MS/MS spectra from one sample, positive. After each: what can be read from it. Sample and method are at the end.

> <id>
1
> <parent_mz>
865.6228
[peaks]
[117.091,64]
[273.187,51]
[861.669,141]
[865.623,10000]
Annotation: Best ion formula, uncertain: C44H90NaO14+. This ion alone may not settle the call. Retention time: 490 s.

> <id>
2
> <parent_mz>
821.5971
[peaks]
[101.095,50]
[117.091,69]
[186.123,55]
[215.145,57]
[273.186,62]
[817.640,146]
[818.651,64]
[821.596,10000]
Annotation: Best ion formula, uncertain: C42H86NaO13+. This ion alone may not settle the call. Retention time: 491 s.

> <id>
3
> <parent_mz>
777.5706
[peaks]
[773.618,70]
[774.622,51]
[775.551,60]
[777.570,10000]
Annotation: Best ion formula, uncertain: C40H82NaO12+. This ion alone may not settle the call. Retention time: 491 s.

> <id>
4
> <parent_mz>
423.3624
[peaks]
[95.085,684] = C7H11+
[109.101,1460] = C8H13+
[121.101,2090] = C9H13+
[123.116,1137] = C9H15+
[133.101,1040] = C10H13+
[135.115,1184]
[137.132,884] = C10H17+
[147.116,1108] = C11H15+
[161.133,970] = C12H17+
[175.149,1046] = C13H19+
[201.165,844]
[205.192,1058]
[217.194,1499] = C16H25+
[219.176,2261]
[327.267,5576] = C23H35O+ loss of C7H12
[328.273,869]
[339.270,2068]
[423.362,10000] = precursor
Annotation: C30H47O+; most likely C30H46O as [M+H]+. No structure assigned. (p = 0.84). Retention time: 491 s.

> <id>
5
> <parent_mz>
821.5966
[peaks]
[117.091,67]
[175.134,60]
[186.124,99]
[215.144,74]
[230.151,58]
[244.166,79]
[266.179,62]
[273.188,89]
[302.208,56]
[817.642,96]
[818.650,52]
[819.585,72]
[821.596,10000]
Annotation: Best ion formula, uncertain: C42H86NaO13+. This ion alone may not settle the call. Retention time: 492 s.

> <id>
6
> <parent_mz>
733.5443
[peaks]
[87.043,110] = C4H7O2+
[99.080,96] = C6H11O+
[101.095,102] = C6H13O+
[108.085,144]
[115.075,114] = C6H11O2+
[117.090,259] = C6H13O2+
[137.106,106]
[157.124,64]
[166.128,124]
[175.133,396] = C9H19O3+
[195.147,74]
[204.154,177]
[233.173,298] = C12H25O4+
[262.194,176]
[291.217,116] = C15H31O5+
[425.312,68] = C21H45O8+
[731.530,119]
[733.544,10000] = precursor
Annotation: C38H78NaO11+; most likely C38H78O11 as [M+Na]+. No structure assigned. Class: Organooxygen compounds. This ion alone may not settle the call. (p = 0.80). Retention time: 492 s.

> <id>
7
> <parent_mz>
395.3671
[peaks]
[81.069,952] = C6H9+
[85.101,468] = C6H13+
[95.087,446]
[97.100,398] = C7H13+
[107.085,360] = C8H11+
[109.102,470] = C8H13+
[131.085,391] = C10H11+
[133.101,814] = C10H13+
[145.100,1926]
[147.117,885] = C11H15+
[157.100,360] = C12H13+
[159.117,1731] = C12H15+
[161.132,493] = C12H17+
[173.131,441] = C13H17+
[199.147,471] = C15H19+ loss of C14H28
[227.178,344] = C17H23+ loss of C12H24
[255.209,485]
[395.367,10000] = precursor
Annotation: Best ion formula, uncertain: C29H47+. Class: Steroids and steroid derivatives. (p = 0.88). Retention time: 492 s.
Possible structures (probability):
0.19 Ikshusterol, CCC(CCC(C)C1CCC2C3C(O)C=C4CC(O)CCC4(C)C3CCC12C)C(C)C as [M+H-2H2O]+
0.04 Stigmast-4-ene-3,6-diol, CCC(CCC(C)C1CCC2C3CC(O)C4=CC(O)CCC4(C)C3CCC12C)C(C)C as [M+H-2H2O]+
0.04 CCC(CCC(C)C1CCC2C3C=CC4=CC=CCC4(C)C3CCC12C)C(C)C as [M+H]+
0.73 not listed

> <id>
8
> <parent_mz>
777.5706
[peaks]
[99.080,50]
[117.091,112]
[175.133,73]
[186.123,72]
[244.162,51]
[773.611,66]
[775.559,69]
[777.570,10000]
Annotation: Best ion formula, uncertain: C40H82NaO12+. This ion alone may not settle the call. Retention time: 494 s.

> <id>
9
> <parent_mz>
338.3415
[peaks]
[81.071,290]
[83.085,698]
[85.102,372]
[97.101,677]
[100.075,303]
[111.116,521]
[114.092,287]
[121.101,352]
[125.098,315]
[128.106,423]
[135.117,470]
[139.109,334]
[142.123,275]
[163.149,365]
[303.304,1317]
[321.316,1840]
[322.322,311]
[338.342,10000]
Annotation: A weak lead: FA 22:1 amide, C22H43NO, [M+H]+. Retention time: 494 s.

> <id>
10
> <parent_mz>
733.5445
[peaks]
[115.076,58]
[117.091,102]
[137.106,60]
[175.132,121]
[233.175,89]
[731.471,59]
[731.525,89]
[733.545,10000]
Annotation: The ion is C38H78NaO11+. This ion alone may not settle the call. Retention time: 494 s.

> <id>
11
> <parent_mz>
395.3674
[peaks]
[81.070,922] = C6H9+
[85.101,446] = C6H13+
[95.085,632] = C7H11+
[105.069,384] = C8H9+
[107.085,354] = C8H11+
[109.101,455] = C8H13+
[111.116,316] = C8H15+
[123.117,321] = C9H15+
[133.100,1047] = C10H13+
[135.117,332] = C10H15+
[145.101,1511] = C11H13+
[147.116,1016] = C11H15+
[157.100,353] = C12H13+
[159.117,1813] = C12H15+
[161.131,403] = C12H17+
[173.133,605]
[241.195,333] = C18H25+ loss of C11H22
[395.367,10000] = precursor
Annotation: Best ion formula, uncertain: C29H47+. Class: Steroids and steroid derivatives. (p = 0.88). Retention time: 494 s.
Possible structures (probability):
0.19 Ikshusterol, CCC(CCC(C)C1CCC2C3C(O)C=C4CC(O)CCC4(C)C3CCC12C)C(C)C as [M+H-2H2O]+
0.04 Stigmast-4-ene-3,6-diol, CCC(CCC(C)C1CCC2C3CC(O)C4=CC(O)CCC4(C)C3CCC12C)C(C)C as [M+H-2H2O]+
0.04 CCC(CCC(C)C1CCC2C3C=CC4=CC=CCC4(C)C3CCC12C)C(C)C as [M+H]+
0.73 not listed

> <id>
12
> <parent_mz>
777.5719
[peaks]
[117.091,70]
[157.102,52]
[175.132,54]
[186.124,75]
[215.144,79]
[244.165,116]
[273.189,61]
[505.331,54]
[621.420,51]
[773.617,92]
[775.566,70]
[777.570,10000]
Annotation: Best ion formula, uncertain: C40H82NaO12+. This ion alone may not settle the call. Retention time: 495 s.

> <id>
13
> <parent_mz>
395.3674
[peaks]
[81.070,641] = C6H9+
[85.102,371] = C6H13+
[95.086,293] = C7H11+
[105.070,264] = C8H9+
[111.116,484] = C8H15+
[131.084,380] = C10H11+
[133.101,1064] = C10H13+
[145.101,2092] = C11H13+
[146.106,264]
[147.116,795] = C11H15+
[157.100,336] = C12H13+
[159.117,1224] = C12H15+
[161.133,379]
[173.131,495]
[199.150,350]
[241.195,459] = C18H25+ loss of C11H22
[255.210,275] = C19H27+ loss of C10H20
[395.368,10000] = precursor
Annotation: Best ion formula, uncertain: C29H47+. Class: Steroids and steroid derivatives. (p = 0.88). Retention time: 495 s.
Possible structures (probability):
0.19 Ikshusterol, CCC(CCC(C)C1CCC2C3C(O)C=C4CC(O)CCC4(C)C3CCC12C)C(C)C as [M+H-2H2O]+
0.04 Stigmast-4-ene-3,6-diol, CCC(CCC(C)C1CCC2C3CC(O)C4=CC(O)CCC4(C)C3CCC12C)C(C)C as [M+H-2H2O]+
0.04 CCC(CCC(C)C1CCC2C3C=CC4=CC=CCC4(C)C3CCC12C)C(C)C as [M+H]+
0.73 not listed

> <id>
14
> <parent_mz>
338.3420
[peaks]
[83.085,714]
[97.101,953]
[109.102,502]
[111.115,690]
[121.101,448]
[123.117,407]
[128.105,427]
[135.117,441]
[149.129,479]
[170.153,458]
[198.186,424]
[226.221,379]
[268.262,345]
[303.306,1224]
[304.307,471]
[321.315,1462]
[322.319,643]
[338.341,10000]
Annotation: The ion is C22H44NO+. This scan alone may not settle the call. Retention time: 496 s.

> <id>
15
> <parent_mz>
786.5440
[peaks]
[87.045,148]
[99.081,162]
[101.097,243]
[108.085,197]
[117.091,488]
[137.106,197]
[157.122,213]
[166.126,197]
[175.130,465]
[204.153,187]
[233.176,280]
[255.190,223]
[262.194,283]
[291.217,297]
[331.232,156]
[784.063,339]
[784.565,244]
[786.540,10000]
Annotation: Best ion formula, uncertain: C46H77NO7P+. This scan alone may not settle the call. Retention time: 497 s.

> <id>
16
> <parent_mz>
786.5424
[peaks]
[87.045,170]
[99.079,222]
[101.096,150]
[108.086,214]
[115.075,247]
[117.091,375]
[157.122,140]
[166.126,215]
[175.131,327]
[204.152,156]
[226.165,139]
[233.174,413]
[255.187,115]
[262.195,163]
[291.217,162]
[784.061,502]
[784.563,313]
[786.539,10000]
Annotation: Best ion formula, uncertain: C46H77NO7P+. This scan alone may not settle the call. Retention time: 498 s.

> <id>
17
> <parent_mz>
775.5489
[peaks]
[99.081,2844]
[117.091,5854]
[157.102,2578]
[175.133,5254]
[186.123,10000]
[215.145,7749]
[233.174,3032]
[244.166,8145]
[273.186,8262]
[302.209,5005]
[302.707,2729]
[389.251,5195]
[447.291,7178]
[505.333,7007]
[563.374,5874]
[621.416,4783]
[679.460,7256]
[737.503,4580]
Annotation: Small ions: 117.091 C6H13O2+, 99.081 C6H11O+. Retention time: 498 s.

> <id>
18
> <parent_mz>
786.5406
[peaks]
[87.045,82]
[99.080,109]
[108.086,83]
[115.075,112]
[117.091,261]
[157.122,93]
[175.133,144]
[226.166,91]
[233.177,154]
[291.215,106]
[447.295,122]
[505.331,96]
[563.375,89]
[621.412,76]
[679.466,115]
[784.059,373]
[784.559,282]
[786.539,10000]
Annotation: Best ion formula, uncertain: C46H77NO7P+. This scan alone may not settle the call. Retention time: 499 s.

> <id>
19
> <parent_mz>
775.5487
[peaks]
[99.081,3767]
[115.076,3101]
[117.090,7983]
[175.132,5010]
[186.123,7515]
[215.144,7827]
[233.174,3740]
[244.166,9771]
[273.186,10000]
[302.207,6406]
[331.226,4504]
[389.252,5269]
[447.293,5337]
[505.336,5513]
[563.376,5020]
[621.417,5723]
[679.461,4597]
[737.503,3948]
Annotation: Small ions: 115.076 C6H11O2+, 99.081 C6H11O+. Retention time: 499 s.

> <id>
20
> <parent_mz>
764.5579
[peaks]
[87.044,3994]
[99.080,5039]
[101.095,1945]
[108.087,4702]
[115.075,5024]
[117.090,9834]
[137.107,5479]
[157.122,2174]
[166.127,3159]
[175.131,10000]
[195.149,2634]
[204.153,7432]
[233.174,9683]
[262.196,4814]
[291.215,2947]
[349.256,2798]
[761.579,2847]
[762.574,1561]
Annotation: Best ion formula, uncertain: C44H79NO7P+. This scan alone may not settle the call. Retention time: 501 s.

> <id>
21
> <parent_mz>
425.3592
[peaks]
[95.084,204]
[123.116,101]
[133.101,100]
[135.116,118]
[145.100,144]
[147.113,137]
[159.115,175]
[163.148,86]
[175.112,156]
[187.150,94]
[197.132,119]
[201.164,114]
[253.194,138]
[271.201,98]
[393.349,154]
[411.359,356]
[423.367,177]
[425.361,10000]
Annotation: Best ion formula, uncertain: C24H50NaO4+. This ion alone may not settle the call. Retention time: 502 s.

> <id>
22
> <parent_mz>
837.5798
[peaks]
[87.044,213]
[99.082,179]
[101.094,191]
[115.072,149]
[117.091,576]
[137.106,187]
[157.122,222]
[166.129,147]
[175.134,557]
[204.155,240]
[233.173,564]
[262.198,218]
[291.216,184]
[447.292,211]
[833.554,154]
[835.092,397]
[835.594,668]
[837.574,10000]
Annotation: Small ions: 157.122 C9H17O2+, 117.091 C6H13O2+, 87.044 C4H7O2+. Retention time: 502 s.

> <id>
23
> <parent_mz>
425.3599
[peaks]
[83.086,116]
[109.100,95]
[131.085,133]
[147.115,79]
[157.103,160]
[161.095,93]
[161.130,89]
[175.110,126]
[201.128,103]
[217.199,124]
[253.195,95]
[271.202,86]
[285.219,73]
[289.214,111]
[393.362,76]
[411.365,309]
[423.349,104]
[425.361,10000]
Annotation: The ion is C24H50NaO4+. This ion alone may not settle the call. Retention time: 503 s.

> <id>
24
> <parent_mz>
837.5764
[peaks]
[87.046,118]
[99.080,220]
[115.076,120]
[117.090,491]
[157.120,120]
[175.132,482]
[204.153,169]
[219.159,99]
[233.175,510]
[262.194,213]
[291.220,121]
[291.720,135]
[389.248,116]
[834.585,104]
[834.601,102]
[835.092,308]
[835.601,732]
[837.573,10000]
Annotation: No annotation. Retention time: 503 s.

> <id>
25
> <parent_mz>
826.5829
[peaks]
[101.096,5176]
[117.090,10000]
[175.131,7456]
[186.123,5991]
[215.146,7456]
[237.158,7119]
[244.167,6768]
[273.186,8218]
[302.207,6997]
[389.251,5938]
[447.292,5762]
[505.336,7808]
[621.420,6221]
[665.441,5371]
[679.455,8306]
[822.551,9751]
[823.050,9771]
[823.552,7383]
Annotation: Small ions: 101.096 C6H13O+. Retention time: 503 s.
